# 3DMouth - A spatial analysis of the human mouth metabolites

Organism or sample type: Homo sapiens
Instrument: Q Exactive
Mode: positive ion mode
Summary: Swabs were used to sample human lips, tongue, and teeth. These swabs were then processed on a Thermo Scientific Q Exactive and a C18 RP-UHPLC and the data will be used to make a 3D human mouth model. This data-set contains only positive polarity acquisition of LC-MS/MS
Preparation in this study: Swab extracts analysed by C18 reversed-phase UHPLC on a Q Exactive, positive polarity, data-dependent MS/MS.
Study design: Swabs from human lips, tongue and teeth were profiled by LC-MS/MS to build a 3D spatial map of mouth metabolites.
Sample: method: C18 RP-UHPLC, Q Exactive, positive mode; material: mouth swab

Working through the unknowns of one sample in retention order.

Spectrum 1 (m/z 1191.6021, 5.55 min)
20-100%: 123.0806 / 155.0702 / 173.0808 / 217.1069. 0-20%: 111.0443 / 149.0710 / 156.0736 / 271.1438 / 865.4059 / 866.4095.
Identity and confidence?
Low-mass fragments fit 123.0806 C8H11O+, 111.0443 C6H7O2+.

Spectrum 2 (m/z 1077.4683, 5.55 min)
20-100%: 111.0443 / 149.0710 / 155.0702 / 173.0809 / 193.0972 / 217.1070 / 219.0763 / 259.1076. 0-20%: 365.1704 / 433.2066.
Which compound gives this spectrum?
Low-mass fragments fit 111.0443 C6H7O2+.

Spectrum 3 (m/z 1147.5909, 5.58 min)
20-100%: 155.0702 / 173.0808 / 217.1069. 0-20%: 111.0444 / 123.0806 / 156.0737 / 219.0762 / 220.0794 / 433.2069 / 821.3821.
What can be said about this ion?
Low-mass fragments fit 111.0444 C6H7O2+.

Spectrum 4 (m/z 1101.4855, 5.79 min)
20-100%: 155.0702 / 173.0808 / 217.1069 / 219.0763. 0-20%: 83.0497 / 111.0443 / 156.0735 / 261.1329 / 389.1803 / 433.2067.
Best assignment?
Low-mass fragments fit 111.0443 C6H7O2+, 83.0497 C5H7O+.

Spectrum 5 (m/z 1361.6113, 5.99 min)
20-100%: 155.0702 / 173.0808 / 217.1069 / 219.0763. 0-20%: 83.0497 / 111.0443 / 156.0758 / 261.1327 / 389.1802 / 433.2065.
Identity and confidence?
Low-mass fragments fit 111.0443 C6H7O2+, 83.0497 C5H7O+.

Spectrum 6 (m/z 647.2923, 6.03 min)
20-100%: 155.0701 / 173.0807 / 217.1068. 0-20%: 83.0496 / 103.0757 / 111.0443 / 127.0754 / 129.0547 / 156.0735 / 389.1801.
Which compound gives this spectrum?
Low-mass fragments fit 111.0443 C6H7O2+, 103.0757 C5H11O2+, 83.0496 C5H7O+.

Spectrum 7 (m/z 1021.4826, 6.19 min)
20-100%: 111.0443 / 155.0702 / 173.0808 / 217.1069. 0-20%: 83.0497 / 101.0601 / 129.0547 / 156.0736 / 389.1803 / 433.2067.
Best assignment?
Low-mass fragments fit 111.0443 C6H7O2+, 101.0601 C5H9O2+, 83.0497 C5H7O+.

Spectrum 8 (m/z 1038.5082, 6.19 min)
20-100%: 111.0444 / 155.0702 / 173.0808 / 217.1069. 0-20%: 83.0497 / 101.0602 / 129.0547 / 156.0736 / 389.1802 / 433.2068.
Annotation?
Low-mass fragments fit 111.0444 C6H7O2+, 83.0497 C5H7O+.
